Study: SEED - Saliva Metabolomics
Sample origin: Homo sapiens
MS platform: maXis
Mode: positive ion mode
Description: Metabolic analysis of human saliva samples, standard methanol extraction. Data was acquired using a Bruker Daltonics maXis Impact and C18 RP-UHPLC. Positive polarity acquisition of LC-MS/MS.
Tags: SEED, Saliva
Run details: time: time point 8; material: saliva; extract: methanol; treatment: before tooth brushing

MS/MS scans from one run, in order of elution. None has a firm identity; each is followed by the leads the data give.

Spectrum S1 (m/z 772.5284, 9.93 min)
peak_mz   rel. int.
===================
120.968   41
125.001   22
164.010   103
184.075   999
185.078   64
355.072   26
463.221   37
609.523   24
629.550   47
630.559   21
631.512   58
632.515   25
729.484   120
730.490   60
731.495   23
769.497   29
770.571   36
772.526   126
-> Best ion formula, uncertain: C43H76NNaO7P+. Class: Glycerophospholipids. This scan alone may not settle the call.
Peak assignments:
- 164.010 C2H8NNaO4P+
- 729.484 C41H71NaO7P+ loss of C2H5N
- 772.526 C43H76NNaO7P+ (precursor)

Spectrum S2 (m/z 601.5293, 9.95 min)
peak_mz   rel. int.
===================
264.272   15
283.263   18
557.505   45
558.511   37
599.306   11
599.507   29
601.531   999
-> Likely inorganic or metal-containing ion. This scan alone may not settle the call.

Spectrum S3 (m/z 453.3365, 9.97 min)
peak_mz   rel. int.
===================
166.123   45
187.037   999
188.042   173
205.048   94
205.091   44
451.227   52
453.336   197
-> Best ion formula, uncertain: C28H46NaO3+.
Peak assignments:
- 187.037 C9H8NaO3+
- 453.336 C28H46NaO3+ (precursor)
Possible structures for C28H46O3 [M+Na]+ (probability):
- Cc1c(O)cc2c(c1C=O)OC(C)(CCCC(C)CCCC(C)CCCC(C)C)CC2, p=0.11
- Cc1cc(O)c(C=O)c2c1OC(C)(CCCC(C)CCCC(C)CCCC(C)C)CC2, p=0.10
- CC(=O)c1c(O)ccc2c1OC(C)(CCCC(C)CCCC(C)CCCC(C)C)CC2, p=0.06
- CC(=O)c1cc2c(cc1O)OC(C)(CCCC(C)CCCC(C)CCCC(C)C)CC2, p=0.04
- something else, p=0.69

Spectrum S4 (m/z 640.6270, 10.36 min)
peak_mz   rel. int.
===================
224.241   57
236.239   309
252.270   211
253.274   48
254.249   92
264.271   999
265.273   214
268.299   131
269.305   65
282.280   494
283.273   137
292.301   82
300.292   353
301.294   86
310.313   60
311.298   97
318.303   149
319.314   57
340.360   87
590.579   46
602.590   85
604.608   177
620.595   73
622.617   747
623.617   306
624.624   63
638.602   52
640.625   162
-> A weak lead: Cer 40:0;O3, C40H81NO4, [M+H]+.
Peak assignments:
- 236.239 C16H30N+
- 252.270 C17H34N+
- 254.249 C16H32NO+
- 264.271 C18H34N+
- 268.299 C18H38N+
- 282.280 C18H36NO+
- 292.301 C20H38N+
- 300.292 C18H38NO2+
- 310.313 C20H40NO+
- 311.298 C20H39O2+
- 318.303 C18H40NO3+
- 340.360 C22H46NO+
- 604.608 C40H78NO2+ loss of 2 H2O
- 622.617 C40H80NO3+ loss of H2O
- 640.625 C40H82NO4+ (precursor)

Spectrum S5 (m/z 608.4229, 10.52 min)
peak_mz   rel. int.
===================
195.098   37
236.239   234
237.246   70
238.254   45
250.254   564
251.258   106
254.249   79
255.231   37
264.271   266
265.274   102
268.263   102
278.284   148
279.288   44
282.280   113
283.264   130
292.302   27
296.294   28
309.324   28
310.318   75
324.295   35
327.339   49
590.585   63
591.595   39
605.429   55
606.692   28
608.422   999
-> C36H60NNaO3P+; most likely C36H60NO3P as [M+Na]+. No structure assigned. Class: Benzene and substituted derivatives. Another ion of the same compound would help confirm this.
Peak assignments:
- 236.239 C16H30N+
- 238.254 C16H32N+
- 250.254 C17H32N+
- 264.271 C18H34N+
- 292.302 C20H38N+
- 608.422 C36H60NNaO3P+ (precursor)

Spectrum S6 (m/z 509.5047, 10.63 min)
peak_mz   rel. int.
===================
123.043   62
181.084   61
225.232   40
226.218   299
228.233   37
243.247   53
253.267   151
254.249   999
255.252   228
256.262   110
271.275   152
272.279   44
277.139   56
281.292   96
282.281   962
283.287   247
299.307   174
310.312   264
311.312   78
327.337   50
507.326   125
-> [M+H]+ of C32H64N2O2; a weak lead is N-[2-(tetradecanoylamino)ethyl]hexadecanamide, CCCCCCCCCCCCCCCC(=O)NCCNC(=O)CCCCCCCCCCCCC or something close to it. Class: Fatty Acyls.
Peak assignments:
- 226.218 C14H28NO+
- 254.249 C16H32NO+
- 271.275 C16H35N2O+
- 282.281 C18H36NO+
- 299.307 C18H39N2O+
- 310.312 C20H40NO+
- 327.337 C20H43N2O+
Possible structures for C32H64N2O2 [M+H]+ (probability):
- N-[2-(tetradecanoylamino)ethyl]hexadecanamide, CCCCCCCCCCCCCCCC(=O)NCCNC(=O)CCCCCCCCCCCCC, p=0.50
- something else, p=0.50

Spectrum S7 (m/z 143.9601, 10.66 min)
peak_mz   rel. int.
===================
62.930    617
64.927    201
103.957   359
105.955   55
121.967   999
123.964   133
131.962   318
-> Likely inorganic or metal-containing ion.

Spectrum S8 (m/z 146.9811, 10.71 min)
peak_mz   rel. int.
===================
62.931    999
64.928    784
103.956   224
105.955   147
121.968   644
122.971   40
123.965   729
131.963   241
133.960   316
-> Likely inorganic or metal-containing ion.

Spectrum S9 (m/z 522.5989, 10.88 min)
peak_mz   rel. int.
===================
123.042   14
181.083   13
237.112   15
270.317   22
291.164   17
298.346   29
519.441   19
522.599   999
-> The ion is C36H76N+.

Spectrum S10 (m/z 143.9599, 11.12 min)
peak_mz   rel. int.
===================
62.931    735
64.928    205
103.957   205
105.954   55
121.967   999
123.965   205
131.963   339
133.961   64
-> Likely inorganic or metal-containing ion.

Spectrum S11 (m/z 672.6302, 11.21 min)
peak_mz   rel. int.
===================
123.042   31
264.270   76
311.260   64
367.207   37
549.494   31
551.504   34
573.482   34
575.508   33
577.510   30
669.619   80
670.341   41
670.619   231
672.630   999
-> The ion is C42H83NNaO3+. Another ion of the same compound would help confirm this.

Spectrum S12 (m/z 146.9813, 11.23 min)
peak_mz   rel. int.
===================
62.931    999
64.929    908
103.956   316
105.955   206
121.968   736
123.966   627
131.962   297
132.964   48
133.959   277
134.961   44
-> Likely inorganic or metal-containing ion.

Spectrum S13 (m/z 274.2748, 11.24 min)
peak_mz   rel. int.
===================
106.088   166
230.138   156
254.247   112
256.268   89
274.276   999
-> The ion is C16H36NO2+. This scan alone may not settle the call.

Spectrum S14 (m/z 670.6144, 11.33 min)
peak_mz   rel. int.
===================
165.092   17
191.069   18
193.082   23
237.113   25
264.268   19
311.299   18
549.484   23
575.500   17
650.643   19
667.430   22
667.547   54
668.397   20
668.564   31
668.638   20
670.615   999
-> The ion is C42H81NNaO3+. Another ion of the same compound would help confirm this.

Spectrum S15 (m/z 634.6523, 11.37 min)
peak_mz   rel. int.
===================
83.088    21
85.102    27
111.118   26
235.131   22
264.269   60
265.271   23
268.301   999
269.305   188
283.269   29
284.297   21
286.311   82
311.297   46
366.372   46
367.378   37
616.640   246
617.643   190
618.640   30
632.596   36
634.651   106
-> C42H84NO2+; most likely C42H83NO2 as [M+H]+. No structure assigned.
Peak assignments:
- 264.269 C18H34N+
- 268.301 C18H38N+
- 286.311 C18H40NO+
- 311.297 C20H39O2+
- 366.372 C24H48NO+
- 616.640 C42H82NO+ loss of H2O
- 634.651 C42H84NO2+ (precursor)
Possible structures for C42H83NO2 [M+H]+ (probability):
- N-[(2S,3R)-3-hydroxyoctadecan-2-yl]tetracos-15-enamide, CCCCCCCCC=CCCCCCCCCCCCCCC(=O)NC(C)C(O)CCCCCCCCCCCCCCC, p=0.11
- CCCCCCCCC=CCCCCCCCCCCCCCC(=O)NCCCCCCCCCCCCCCCCCCO (in silico), p=0.06
- something else, p=0.83
